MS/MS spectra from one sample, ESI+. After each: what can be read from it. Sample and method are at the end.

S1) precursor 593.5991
310.3114:999[C20H40NO+] 311.3153:205 327.3381:203[C20H43N2O+] 309.3260:193[C20H41N2+] 328.3395:63 593.5988:40[C38H77N2O2+ (precursor)] 312.3203:37
ID: [M+H]+ of C38H76N2O2; probably CCCCCCCCCCCCCCCCCC(=O)NCCNC(=O)CCCCCCCCCCCCCCCCC or a near isomer. Estimated probability 0.75. Eluted at 10.1 min.
Chance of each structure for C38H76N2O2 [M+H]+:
CCCCCCCCCCCCCCCCCC(=O)NCCNC(=O)CCCCCCCCCCCCCCCCC, p=0.75
something else, p=0.25

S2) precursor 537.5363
282.2798:999[C18H36NO+] 283.2839:291 299.3067:170[C18H39N2O+] 281.2963:146[C18H37N2+] 363.7899:104 336.8047:80 381.7980:68 318.7920:67 426.7969:53 309.1070:47 408.7827:45 453.7821:35 537.5318:33[C34H69N2O2+ (precursor)] 471.7924:32 366.1686:32
ID: [M+H]+ of C34H68N2O2; a weak lead is N-[2-(hexadecanoylamino)ethyl]hexadecanamide, CCCCCCCCCCCCCCCC(=O)NCCNC(=O)CCCCCCCCCCCCCCC or something close to it. Class: Fatty Acyls. Estimated probability 0.65. Eluted at 10.6 min.
Chance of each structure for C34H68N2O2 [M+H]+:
N-[2-(hexadecanoylamino)ethyl]hexadecanamide, CCCCCCCCCCCCCCCC(=O)NCCNC(=O)CCCCCCCCCCCCCCC, p=0.65
something else, p=0.35

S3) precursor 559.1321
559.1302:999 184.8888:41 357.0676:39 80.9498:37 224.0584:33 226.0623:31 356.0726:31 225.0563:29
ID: Reads as siloxane background ion. This scan alone may not settle the call. Estimated probability 0.93. Eluted at 8.7 min.

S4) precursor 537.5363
282.2796:999[C18H36NO+] 299.3055:163[C18H39N2O+] 283.2822:160 281.2958:143[C18H37N2+] 365.1677:116 309.1068:85 300.3122:71 253.0411:49 336.8058:44 408.7805:37 256.2645:34 499.2701:33 537.5415:31[C34H69N2O2+ (precursor)] 426.7924:31
ID: [M+H]+ of C34H68N2O2; a weak lead is N-[2-(hexadecanoylamino)ethyl]hexadecanamide, CCCCCCCCCCCCCCCC(=O)NCCNC(=O)CCCCCCCCCCCCCCC or something close to it. Estimated probability 0.64. Eluted at 10.1 min.
Chance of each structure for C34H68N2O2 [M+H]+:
N-[2-(hexadecanoylamino)ethyl]hexadecanamide, CCCCCCCCCCCCCCCC(=O)NCCNC(=O)CCCCCCCCCCCCCCC, p=0.64
something else, p=0.36

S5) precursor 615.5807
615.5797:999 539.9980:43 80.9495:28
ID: Composition C38H76N2NaO2+; not identified further. This ion alone may not settle the call. Eluted at 9.8 min.

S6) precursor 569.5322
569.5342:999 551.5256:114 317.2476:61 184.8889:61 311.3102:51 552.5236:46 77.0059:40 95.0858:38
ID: Reads as inorganic or metal-containing ion. Estimated probability 0.80. Eluted at 8.7 min.

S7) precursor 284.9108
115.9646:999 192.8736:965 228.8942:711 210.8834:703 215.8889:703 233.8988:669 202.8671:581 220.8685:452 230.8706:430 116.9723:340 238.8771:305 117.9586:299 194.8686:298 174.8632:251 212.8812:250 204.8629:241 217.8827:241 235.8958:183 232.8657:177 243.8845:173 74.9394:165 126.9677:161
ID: Reads as inorganic or metal-containing ion. Estimated probability 0.80. Eluted at 10.7 min.

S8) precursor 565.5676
282.2801:999[C18H36NO+] 310.3112:983[C20H40NO+] 299.3059:235[C18H39N2O+] 327.3369:218[C20H43N2O+] 283.2830:212 311.3143:207 309.3268:177[C20H41N2+] 281.2955:173[C18H37N2+] 565.5676:66[C36H73N2O2+ (precursor)] 328.3406:44 300.3098:44
ID: [M+H]+ of C36H72N2O2; probably N-[2-(hexadecanoylamino)ethyl]octadecanamide, CCCCCCCCCCCCCCCCCC(=O)NCCNC(=O)CCCCCCCCCCCCCCC or a near isomer. Estimated probability 0.73. Eluted at 10.4 min.
Chance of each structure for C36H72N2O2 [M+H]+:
N-[2-(hexadecanoylamino)ethyl]octadecanamide, CCCCCCCCCCCCCCCCCC(=O)NCCNC(=O)CCCCCCCCCCCCCCC, p=0.73
something else, p=0.27

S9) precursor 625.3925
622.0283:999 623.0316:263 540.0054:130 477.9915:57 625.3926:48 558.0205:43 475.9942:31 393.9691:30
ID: Tentative composition C34H57O10+. The call may need more than this one scan. Much of the strong signal is not assigned to this ion. Eluted at 7.1 min.

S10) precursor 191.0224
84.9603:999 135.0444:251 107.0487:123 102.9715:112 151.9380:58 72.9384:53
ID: Reads as inorganic or metal-containing ion. Estimated probability 0.80. Eluted at 1.5 min.

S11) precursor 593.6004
310.3118:999[C20H40NO+] 327.3414:239 309.3296:213 311.3144:151 433.2943:87 593.5933:81[C38H77N2O2+ (precursor)] 299.0614:77 281.0538:65 434.2978:64 197.0150:49 308.2904:48 312.3146:45 356.0688:43
ID: Ion C38H77N2O2+, likely [M+H]+ of C38H76N2O2; structure open. This scan alone may not settle the call. Estimated probability 0.88. Eluted at 10.7 min.
Chance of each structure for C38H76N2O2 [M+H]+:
CCCCCCCCCCCCCCCCCC(=O)NCCNC(=O)CCCCCCCCCCCCCCCCC, p=0.35
N-(2-aminoethyl)-N-octadecanoyloctadecanamide, CCCCCCCCCCCCCCCCCC(=O)N(CCN)C(=O)CCCCCCCCCCCCCCCCC, p=0.09
something else, p=0.56

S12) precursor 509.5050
282.2797:999[C18H36NO+] 254.2478:887[C16H32NO+] 310.3106:210[C20H40NO+] 283.2825:199 226.2172:189[C14H28NO+] 271.2742:178[C16H35N2O+] 255.2522:174 281.2959:143[C18H37N2+] 299.3050:139[C18H39N2O+] 253.2644:114[C16H33N2+] 311.3134:42 509.5020:37[C32H65N2O2+ (precursor)] 243.2432:35 272.2796:35 225.2361:35
ID: [M+H]+ of C32H64N2O2; a weak lead is N-[2-(tetradecanoylamino)ethyl]hexadecanamide, CCCCCCCCCCCCCCCC(=O)NCCNC(=O)CCCCCCCCCCCCC or something close to it. Class: Fatty Acyls. Estimated probability 0.50. Eluted at 10.9 min.
Chance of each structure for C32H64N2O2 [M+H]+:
N-[2-(tetradecanoylamino)ethyl]hexadecanamide, CCCCCCCCCCCCCCCC(=O)NCCNC(=O)CCCCCCCCCCCCC, p=0.50
something else, p=0.50

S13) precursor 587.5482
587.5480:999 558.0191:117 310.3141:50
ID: Composition C36H72N2NaO2+; not identified further. This ion alone may not settle the call. Eluted at 11.0 min.

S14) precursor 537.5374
282.2794:999[C18H36NO+] 299.3055:286[C18H39N2O+] 283.2801:175 281.2935:150 256.2635:137[C16H34NO+] 363.1720:95 497.2830:61 311.2975:52
ID: [M+H]+ of C34H68N2O2; a weak lead is N-[2-(hexadecanoylamino)ethyl]hexadecanamide, CCCCCCCCCCCCCCCC(=O)NCCNC(=O)CCCCCCCCCCCCCCC or something close to it. Class: Fatty Acyls. Estimated probability 0.67. Eluted at 9.3 min.
Chance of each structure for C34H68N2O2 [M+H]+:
N-[2-(hexadecanoylamino)ethyl]hexadecanamide, CCCCCCCCCCCCCCCC(=O)NCCNC(=O)CCCCCCCCCCCCCCC, p=0.67
something else, p=0.33

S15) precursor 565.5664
282.2793:999[C18H36NO+] 310.3113:993[C20H40NO+] 327.3375:237[C20H43N2O+] 299.3051:204[C18H39N2O+] 283.2838:201 281.2933:182 309.3265:157[C20H41N2+] 311.3135:152 565.5670:105[C36H73N2O2+ (precursor)] 328.3352:58 300.3072:54 312.3151:47
ID: [M+H]+ of C36H72N2O2; probably N-[2-(hexadecanoylamino)ethyl]octadecanamide, CCCCCCCCCCCCCCCCCC(=O)NCCNC(=O)CCCCCCCCCCCCCCC or a near isomer. Class: Fatty Acyls. Estimated probability 0.73. Eluted at 11.0 min.
Chance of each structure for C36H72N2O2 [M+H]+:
N-[2-(hexadecanoylamino)ethyl]octadecanamide, CCCCCCCCCCCCCCCCCC(=O)NCCNC(=O)CCCCCCCCCCCCCCC, p=0.73
something else, p=0.27

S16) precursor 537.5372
282.2796:999[C18H36NO+] 283.2839:216 281.2954:162[C18H37N2+] 299.3054:135[C18H39N2O+] 318.7931:97 363.7860:94 408.7891:82 453.7870:67 336.7994:61 426.7921:49 537.5359:44[C34H69N2O2+ (precursor)] 471.7959:35
ID: Ion C34H69N2O2+, likely [M+H]+ of C34H68N2O2; structure open. This scan alone may not settle the call. Estimated probability 0.77. Eluted at 11.1 min.
Chance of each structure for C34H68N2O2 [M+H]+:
N-[2-(hexadecanoylamino)ethyl]hexadecanamide, CCCCCCCCCCCCCCCC(=O)NCCNC(=O)CCCCCCCCCCCCCCC, p=0.28
2-hexyl-N-[2-(2-hexyldecanoylamino)ethyl]decanamide, CCCCCCCCC(CCCCCC)C(=O)NCCNC(=O)C(CCCCCC)CCCCCCCC, p=0.03
something else, p=0.69

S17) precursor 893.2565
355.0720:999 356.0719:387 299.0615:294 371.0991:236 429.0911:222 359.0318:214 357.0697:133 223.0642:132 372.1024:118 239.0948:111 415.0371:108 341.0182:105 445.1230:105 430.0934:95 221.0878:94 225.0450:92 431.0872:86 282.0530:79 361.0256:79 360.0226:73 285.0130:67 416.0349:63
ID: Reads as siloxane background ion. Estimated probability 0.95. Eluted at 10.6 min.

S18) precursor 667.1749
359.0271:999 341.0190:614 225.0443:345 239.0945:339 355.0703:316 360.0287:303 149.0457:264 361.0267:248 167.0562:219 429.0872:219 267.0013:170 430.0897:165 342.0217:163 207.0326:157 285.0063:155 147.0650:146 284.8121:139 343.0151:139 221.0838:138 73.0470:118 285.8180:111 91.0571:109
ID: Reads as siloxane background ion. Estimated probability 0.95. Eluted at 9.7 min.

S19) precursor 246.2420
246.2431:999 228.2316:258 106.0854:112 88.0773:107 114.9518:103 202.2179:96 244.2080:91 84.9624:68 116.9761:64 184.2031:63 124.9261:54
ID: Tentative composition C14H32NO2+. Eluted at 5.0 min.

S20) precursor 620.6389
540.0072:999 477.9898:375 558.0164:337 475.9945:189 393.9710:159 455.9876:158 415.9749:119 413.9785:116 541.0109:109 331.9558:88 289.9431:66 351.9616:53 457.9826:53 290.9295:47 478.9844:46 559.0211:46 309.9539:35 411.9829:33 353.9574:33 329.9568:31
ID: Reads as inorganic or metal-containing ion. This scan alone may not settle the call. Estimated probability 0.68. Eluted at 9.7 min.

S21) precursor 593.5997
310.3116:999[C20H40NO+] 327.3373:292[C20H43N2O+] 311.3159:218 309.3286:181 593.5961:72[C38H77N2O2+ (precursor)] 328.3445:44
ID: [M+H]+ of C38H76N2O2; probably CCCCCCCCCCCCCCCCCC(=O)NCCNC(=O)CCCCCCCCCCCCCCCCC or a near isomer. Class: Fatty Acyls. Estimated probability 0.75. Eluted at 9.6 min.
Chance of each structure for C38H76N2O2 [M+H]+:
CCCCCCCCCCCCCCCCCC(=O)NCCNC(=O)CCCCCCCCCCCCCCCCC, p=0.75
something else, p=0.25

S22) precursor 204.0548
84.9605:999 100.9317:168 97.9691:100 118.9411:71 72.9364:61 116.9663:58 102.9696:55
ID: Reads as inorganic or metal-containing ion. Estimated probability 0.80. Eluted at 0.6 min.

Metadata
Acquired on: maXis
Study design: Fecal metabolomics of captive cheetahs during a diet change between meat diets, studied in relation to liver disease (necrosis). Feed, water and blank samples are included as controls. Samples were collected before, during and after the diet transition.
Run details: method: C18 positive ESI maXis; run type: blank
Title: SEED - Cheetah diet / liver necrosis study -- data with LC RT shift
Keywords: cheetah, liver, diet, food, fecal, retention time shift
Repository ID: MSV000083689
